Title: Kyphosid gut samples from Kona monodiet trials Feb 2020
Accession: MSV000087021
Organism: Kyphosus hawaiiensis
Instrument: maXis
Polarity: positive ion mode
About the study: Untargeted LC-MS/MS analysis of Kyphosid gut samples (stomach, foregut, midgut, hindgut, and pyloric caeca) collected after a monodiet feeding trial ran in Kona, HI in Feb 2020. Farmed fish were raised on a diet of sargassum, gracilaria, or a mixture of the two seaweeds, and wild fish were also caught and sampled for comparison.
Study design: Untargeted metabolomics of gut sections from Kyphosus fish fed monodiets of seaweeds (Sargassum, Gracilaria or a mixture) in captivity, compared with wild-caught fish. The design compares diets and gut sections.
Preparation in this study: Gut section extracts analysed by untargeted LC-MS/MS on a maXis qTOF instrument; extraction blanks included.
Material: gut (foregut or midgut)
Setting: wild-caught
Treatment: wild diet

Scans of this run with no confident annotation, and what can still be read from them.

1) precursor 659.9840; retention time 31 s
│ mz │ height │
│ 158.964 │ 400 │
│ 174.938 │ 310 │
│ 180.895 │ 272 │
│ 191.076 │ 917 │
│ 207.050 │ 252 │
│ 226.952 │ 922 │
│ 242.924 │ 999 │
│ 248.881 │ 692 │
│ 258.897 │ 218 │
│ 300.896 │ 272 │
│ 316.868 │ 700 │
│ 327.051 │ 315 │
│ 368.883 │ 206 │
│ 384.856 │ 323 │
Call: Reads as inorganic or metal-containing ion. Estimated probability 0.65.

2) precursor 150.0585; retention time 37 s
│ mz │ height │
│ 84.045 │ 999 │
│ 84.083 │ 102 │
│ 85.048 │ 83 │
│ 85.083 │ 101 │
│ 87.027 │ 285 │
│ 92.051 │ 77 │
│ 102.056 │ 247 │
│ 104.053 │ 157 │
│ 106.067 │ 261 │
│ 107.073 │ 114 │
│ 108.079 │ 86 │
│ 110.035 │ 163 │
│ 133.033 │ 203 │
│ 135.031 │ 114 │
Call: The ion is C5H12NO2S+. Class: Carboxylic acids and derivatives. A better scan would help confirm this. Estimated probability 0.98.
Assigned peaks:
  84.045: C4H6NO+ (CH6OS lost)
  87.027: C4H7S+ (CH5NO2 lost)
  102.056: C4H8NO2+ (CH4S lost)
  104.053: C4H10NS+ (CH2O2 lost)
  133.033: C5H9O2S+ (NH3 lost)

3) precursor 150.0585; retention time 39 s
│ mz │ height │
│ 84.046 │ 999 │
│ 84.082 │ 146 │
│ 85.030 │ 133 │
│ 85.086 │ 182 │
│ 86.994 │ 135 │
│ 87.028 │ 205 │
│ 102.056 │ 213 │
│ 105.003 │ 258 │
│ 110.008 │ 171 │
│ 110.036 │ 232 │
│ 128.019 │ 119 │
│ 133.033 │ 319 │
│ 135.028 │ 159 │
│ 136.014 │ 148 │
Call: The ion is C5H12NO2S+. A better scan would help confirm this.

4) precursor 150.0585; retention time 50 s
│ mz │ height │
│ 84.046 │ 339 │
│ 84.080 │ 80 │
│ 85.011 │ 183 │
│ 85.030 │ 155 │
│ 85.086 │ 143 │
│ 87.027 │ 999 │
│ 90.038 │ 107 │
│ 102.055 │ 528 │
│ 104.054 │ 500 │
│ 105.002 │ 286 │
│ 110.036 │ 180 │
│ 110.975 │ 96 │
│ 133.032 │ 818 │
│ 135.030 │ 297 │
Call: C5H12NO2S+; most likely C5H11NO2S as [M+H]+. No structure assigned. A better scan would help confirm this. Estimated probability 0.82.
Assigned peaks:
  84.046: C4H6NO+ (CH6OS lost)
  84.080: C5H10N+ (H2O2S lost)
  85.011: C4H5S+ (CH7NO2 lost)
  87.027: C4H7S+ (CH5NO2 lost)
  90.038: C3H8NS+ (C2H4O2 lost)
  102.055: C4H8NO2+ (CH4S lost)
  104.054: C4H10NS+ (CH2O2 lost)
  133.032: C5H9O2S+ (NH3 lost)
Chance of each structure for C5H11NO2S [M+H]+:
  Methionine, CSCCC(N)C(=O)O 0.30
  4-amino-4-methylsulfanylbutanoic acid, CSC(N)CCC(=O)O 0.04
  something else 0.66

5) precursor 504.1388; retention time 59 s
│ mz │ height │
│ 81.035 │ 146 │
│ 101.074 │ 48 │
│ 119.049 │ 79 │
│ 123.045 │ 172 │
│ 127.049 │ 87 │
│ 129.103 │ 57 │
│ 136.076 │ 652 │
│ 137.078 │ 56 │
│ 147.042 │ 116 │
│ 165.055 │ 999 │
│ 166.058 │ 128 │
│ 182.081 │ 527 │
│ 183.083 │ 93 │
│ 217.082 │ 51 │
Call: Fragments with one fitting formula: 136.076 C8H10NO+, 129.103 C6H13N2O+.

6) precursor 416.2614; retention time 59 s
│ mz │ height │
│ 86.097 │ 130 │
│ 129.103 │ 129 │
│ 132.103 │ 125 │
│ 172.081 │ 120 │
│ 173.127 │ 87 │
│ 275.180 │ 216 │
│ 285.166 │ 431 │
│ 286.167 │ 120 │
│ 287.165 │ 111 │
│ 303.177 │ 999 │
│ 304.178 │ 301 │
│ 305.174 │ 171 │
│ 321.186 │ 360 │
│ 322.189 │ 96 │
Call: Fragments with one fitting formula: 129.103 C6H13N2O+, 86.097 C5H12N+.

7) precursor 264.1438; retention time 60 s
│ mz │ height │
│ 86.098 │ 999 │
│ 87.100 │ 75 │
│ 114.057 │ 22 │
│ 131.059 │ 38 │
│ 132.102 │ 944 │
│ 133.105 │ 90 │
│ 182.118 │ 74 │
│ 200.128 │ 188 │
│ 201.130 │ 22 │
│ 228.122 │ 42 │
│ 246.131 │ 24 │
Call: C11H22NO6+; most likely C11H21NO6 as [M+H]+. No structure assigned. A better scan would help confirm this. Estimated probability 0.92.
Assigned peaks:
  86.098: C5H12N+
  132.102: C6H14NO2+
  182.118: C10H16NO2+ (CH6O4 lost)
  200.128: C10H18NO3+ (CH2O2 + H2O lost)
Chance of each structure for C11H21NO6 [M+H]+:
  CC(C)CC(NCC(=O)C(O)C(O)CO)C(=O)O 0.17
  CC(C)CC(NCC1(O)OCC(O)C1O)C(=O)O (in silico) 0.15
  something else 0.68

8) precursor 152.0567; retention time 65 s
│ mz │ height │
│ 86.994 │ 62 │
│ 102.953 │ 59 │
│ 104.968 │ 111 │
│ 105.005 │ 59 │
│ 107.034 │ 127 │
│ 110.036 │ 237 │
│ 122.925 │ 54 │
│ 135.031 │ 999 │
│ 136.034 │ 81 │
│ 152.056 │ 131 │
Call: The ion is C5H6N5O+. A better scan would help confirm this. Estimated probability 0.98.
Assigned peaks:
  135.031: C5H3N4O+ (NH3 lost)
  152.056: C5H6N5O+ (precursor)

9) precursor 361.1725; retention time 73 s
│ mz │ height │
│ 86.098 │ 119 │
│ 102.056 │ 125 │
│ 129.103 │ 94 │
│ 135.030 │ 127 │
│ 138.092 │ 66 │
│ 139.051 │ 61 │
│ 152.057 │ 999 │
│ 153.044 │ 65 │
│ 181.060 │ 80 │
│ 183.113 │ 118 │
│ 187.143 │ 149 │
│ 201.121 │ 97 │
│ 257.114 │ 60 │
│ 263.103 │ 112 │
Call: C14H25N4O7+; most likely C14H24N4O7 as [M+H]+. No structure assigned. A better scan would help confirm this. Estimated probability 0.83.
Assigned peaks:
  102.056: C4H8NO2+
  129.103: C6H13N2O+
  138.092: C8H12NO+
  139.051: C6H7N2O2+
  152.057: C4H10NO5+
  183.113: C9H15N2O2+
  257.114: C11H17N2O5+
  263.103: C13H15N2O4+ (CH10N2O3 lost)

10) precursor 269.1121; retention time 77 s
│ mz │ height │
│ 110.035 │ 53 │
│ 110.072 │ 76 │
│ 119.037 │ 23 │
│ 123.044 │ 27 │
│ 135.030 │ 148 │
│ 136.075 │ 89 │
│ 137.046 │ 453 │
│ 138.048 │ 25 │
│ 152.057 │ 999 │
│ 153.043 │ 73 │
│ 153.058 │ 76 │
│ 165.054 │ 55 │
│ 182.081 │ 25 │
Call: Likely Ser-Tyr, NC(CO)C(=O)NC(Cc1ccc(O)cc1)C(=O)O or a close isomer (C12H16N2O5, [M+H]+). A better scan would help confirm this. Estimated probability 0.70.
Assigned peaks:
  135.030: C4H7O5+
  136.075: C8H10NO+
  152.057: C4H10NO5+
Chance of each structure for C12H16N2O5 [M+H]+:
  Ser-Tyr, NC(CO)C(=O)NC(Cc1ccc(O)cc1)C(=O)O 0.40
  something else 0.60

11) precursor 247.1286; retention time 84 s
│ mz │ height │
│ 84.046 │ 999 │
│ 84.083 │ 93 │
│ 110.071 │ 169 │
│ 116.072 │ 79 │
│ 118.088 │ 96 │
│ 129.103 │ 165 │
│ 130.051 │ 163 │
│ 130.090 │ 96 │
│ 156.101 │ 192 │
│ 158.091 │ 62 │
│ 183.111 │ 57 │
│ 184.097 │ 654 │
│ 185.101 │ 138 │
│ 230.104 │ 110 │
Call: The ion is C10H19N2O5+. A better scan would help confirm this.

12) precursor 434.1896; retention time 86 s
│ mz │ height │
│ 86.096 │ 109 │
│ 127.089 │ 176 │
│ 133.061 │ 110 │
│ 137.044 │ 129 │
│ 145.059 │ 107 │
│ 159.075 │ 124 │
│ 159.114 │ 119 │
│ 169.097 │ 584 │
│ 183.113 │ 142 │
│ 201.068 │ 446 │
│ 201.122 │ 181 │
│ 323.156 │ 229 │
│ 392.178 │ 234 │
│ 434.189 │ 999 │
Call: C17H32N5O4S2+; most likely C17H31N5O4S2 as [M+H]+. No structure assigned. A better scan would help confirm this. Estimated probability 0.78.
Assigned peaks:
  86.096: C5H12N+
  133.061: C4H9N2O3+
  159.114: C7H15N2O2+
  169.097: C6H11N5O+•
  183.113: C9H15N2O2+
  201.068: C6H11N5OS+•
  434.189: C17H32N5O4S2+ (precursor)

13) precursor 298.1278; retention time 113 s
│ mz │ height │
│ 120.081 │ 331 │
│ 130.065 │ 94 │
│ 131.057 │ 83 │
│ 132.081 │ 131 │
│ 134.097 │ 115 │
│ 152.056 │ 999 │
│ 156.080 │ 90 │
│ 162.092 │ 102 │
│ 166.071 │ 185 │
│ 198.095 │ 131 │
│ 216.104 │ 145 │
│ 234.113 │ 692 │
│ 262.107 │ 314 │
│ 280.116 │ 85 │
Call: Candidate ion formulas, none certain: C14H20NO6+ (score 0.78, explains 59%). Top candidate: [M+H]+ of C14H19NO6. If C14H20NO6+: main product ions: 234.113 C13H16NO3+, 166.071 C5H12NO5+, 162.092 C10H12NO+, 152.056 C4H10NO5+, 134.097 C9H12N+, 132.081 C9H10N+, 130.065 C9H8N+, 120.081 C8H10N+. Precursor loses 2 H2O to 262.107, CH2O2 + H2O to 234.113.

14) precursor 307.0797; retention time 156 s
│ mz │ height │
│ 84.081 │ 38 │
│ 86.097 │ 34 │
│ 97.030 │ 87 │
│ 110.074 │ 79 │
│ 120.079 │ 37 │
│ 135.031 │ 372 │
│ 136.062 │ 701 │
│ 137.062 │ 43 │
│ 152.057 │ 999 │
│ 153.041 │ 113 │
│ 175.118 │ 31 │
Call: Fragments with one fitting formula: 136.062 C5H6N5+, 135.031 C5H3N4O+.

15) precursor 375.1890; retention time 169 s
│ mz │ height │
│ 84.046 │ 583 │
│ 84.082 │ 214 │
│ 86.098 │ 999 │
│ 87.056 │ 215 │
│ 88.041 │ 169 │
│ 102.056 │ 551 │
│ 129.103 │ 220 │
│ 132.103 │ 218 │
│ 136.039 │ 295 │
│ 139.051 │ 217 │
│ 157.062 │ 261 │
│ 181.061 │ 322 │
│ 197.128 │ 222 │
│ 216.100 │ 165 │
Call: Tentatively Asn-Glu-Ile, CCC(C)C(NC(=O)C(CCC(=O)O)NC(=O)C(N)CC(N)=O)C(=O)O or a related isomer (C15H26N4O7, [M+H]+). Estimated probability 0.51.
Assigned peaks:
  86.098: C5H12N+
  87.056: C3H7N2O+
  102.056: C4H8NO2+
  129.103: C6H13N2O+
  132.103: C6H14NO2+
  136.039: C7H6NO2+
  139.051: C6H7N2O2+
  157.062: C6H9N2O3+
  181.061: C8H9N2O3+
  197.128: C10H17N2O2+
Chance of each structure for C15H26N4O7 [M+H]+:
  Asn-Glu-Ile, CCC(C)C(NC(=O)C(CCC(=O)O)NC(=O)C(N)CC(N)=O)C(=O)O 0.33
  Asn-Glu-Leu, CC(C)CC(NC(=O)C(CCC(=O)O)NC(=O)C(N)CC(N)=O)C(=O)O 0.03
  something else 0.64

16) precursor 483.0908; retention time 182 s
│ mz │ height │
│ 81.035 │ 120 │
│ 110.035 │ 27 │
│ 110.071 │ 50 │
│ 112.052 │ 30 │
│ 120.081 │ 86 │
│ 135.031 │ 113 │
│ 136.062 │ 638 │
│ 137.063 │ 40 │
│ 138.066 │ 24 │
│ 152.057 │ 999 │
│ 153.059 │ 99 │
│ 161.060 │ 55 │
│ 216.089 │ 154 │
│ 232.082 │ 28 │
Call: Fragments with one fitting formula: 136.062 C5H6N5+, 135.031 C5H3N4O+, 120.081 C8H10N+, 110.071 C5H8N3+.

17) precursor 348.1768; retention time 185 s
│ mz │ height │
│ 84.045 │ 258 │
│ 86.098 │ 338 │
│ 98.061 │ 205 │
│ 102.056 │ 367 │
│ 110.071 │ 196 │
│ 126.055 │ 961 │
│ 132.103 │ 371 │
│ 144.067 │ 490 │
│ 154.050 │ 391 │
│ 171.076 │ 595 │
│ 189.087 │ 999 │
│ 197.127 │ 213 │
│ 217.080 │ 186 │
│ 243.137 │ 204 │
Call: Tentatively Ser-Glu-Ile, CCC(C)C(NC(=O)C(CCC(=O)O)NC(=O)C(N)CO)C(=O)O or a related isomer (C14H25N3O7, [M+H]+). Estimated probability 0.51.
Assigned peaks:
  84.045: C4H6NO+
  86.098: C5H12N+
  98.061: C5H8NO+
  102.056: C4H8NO2+
  110.071: C5H8N3+
  126.055: C6H8NO2+
  132.103: C6H14NO2+
  154.050: C7H8NO3+
  171.076: C7H11N2O3+
  189.087: C7H13N2O4+
Chance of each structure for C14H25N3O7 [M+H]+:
  Ser-Glu-Leu, CC(C)CC(NC(=O)C(CCC(=O)O)NC(=O)C(N)CO)C(=O)O 0.12
  Ser-Glu-Ile, CCC(C)C(NC(=O)C(CCC(=O)O)NC(=O)C(N)CO)C(=O)O 0.10
  something else 0.78

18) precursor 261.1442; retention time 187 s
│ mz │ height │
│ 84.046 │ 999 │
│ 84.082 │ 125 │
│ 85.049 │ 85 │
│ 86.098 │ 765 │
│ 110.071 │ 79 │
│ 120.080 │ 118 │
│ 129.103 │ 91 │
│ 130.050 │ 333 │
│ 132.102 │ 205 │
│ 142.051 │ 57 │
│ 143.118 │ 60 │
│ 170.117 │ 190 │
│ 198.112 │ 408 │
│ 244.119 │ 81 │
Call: The ion is C11H21N2O5+.

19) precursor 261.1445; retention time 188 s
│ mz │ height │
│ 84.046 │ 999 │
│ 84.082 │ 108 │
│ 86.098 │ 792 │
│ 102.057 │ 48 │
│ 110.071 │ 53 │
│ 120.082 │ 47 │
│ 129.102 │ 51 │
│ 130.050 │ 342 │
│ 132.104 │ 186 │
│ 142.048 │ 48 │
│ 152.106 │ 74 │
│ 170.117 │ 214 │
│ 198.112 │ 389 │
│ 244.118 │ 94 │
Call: The ion is C11H21N2O5+. A better scan would help confirm this.

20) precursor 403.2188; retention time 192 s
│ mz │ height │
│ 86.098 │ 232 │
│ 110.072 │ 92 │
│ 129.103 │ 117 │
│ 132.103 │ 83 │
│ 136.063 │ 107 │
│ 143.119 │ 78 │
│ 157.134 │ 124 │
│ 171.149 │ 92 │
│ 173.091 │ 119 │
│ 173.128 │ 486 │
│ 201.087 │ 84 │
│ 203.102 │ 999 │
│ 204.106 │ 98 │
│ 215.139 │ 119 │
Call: Tentative composition C17H31N4O7+. Another ion of the same compound would help confirm this. Estimated probability 0.88.
Assigned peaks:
  86.098: C5H12N+
  110.072: C5H8N3+
  129.103: C6H13N2O+
  132.103: C6H14NO2+
  136.063: C7H8N2O+•
  143.119: C7H15N2O+
  157.134: C8H17N2O+
  171.149: C9H19N2O+
  173.128: C8H17N2O2+
  201.087: C8H13N2O4+
  203.102: C8H15N2O4+
  215.139: C10H19N2O3+

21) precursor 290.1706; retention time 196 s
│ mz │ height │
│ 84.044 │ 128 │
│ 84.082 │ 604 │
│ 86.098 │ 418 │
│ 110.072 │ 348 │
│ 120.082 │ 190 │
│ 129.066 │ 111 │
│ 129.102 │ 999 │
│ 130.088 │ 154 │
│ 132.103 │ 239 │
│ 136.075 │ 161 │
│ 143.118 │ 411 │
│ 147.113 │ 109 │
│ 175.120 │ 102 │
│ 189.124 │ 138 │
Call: Fragments with one fitting formula: 132.103 C6H14NO2+, 129.102 C6H13N2O+, 129.066 C5H9N2O2+, 84.044 C4H6NO+.

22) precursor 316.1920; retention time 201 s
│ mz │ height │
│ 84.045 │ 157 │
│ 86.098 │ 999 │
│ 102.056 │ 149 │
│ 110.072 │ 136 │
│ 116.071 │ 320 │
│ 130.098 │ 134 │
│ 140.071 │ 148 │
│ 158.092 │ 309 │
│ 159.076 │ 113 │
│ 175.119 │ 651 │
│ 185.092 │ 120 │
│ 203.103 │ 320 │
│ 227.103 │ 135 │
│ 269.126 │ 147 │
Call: Fragments with one fitting formula: 140.071 C7H10NO2+, 130.098 C5H12N3O+, 116.071 C5H10NO2+, 110.072 C5H8N3+, 102.056 C4H8NO2+.

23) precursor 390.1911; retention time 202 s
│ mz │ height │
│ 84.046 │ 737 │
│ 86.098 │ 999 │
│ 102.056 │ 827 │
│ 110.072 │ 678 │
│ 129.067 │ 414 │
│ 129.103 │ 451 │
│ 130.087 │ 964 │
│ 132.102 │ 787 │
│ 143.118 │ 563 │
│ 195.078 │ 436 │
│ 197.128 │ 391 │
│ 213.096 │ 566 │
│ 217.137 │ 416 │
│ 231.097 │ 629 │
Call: Fragments with one fitting formula: 143.118 C7H15N2O+, 132.102 C6H14NO2+, 130.087 C6H12NO2+, 129.103 C6H13N2O+, 110.072 C5H8N3+.

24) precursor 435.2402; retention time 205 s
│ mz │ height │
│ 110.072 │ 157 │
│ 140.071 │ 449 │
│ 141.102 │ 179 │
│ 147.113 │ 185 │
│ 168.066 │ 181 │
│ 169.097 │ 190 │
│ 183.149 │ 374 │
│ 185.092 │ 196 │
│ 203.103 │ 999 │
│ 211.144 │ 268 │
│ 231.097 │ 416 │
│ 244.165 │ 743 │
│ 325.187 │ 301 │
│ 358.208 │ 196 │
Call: Probably not a sample metabolite as such: magnesium adduct ion, MgC15H38N3O8Na+. Estimated probability 0.59.

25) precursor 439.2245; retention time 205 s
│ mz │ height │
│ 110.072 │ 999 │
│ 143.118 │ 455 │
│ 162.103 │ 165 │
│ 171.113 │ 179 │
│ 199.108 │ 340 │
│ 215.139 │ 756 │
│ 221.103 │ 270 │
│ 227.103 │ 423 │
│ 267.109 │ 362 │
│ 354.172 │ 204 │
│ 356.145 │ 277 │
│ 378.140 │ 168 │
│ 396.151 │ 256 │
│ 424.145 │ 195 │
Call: Fragments with one fitting formula: 162.103 C9H12N3+, 143.118 C7H15N2O+, 110.072 C5H8N3+.

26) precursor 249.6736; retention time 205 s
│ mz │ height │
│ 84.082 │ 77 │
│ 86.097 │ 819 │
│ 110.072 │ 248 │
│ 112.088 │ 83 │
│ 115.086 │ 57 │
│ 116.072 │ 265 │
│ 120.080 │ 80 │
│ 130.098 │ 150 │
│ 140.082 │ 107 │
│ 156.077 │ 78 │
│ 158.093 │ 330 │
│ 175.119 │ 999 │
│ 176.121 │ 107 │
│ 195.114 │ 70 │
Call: Not annotated.

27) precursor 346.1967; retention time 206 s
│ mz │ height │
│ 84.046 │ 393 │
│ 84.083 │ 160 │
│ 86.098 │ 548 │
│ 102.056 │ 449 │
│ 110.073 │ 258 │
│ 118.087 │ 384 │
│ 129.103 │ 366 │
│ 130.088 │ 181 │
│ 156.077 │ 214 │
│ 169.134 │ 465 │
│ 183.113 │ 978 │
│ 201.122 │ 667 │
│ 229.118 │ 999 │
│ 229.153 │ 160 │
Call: The ion is C15H28N3O6+. Estimated probability 0.92.
Assigned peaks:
  86.098: C5H12N+
  102.056: C4H8NO2+
  118.087: C5H12NO2+
  129.103: C6H13N2O+
  156.077: C6H10N3O2+
  169.134: C9H17N2O+
  183.113: C9H15N2O2+

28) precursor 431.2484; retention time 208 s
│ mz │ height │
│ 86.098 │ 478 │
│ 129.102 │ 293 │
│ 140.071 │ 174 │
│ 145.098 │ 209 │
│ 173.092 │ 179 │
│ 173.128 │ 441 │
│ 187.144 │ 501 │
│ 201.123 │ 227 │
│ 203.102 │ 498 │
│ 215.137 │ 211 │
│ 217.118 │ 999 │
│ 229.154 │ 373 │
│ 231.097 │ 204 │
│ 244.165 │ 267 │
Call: Fragments with one fitting formula: 145.098 C6H13N2O2+, 140.071 C7H10NO2+, 129.102 C6H13N2O+.

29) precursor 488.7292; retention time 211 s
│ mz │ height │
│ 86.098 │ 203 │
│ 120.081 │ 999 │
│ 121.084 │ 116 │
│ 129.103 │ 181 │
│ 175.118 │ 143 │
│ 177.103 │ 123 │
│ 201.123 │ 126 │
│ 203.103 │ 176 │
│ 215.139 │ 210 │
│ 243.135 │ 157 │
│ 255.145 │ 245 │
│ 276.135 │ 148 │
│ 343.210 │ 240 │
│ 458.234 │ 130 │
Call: Fragments with one fitting formula: 129.103 C6H13N2O+, 120.081 C8H10N+.
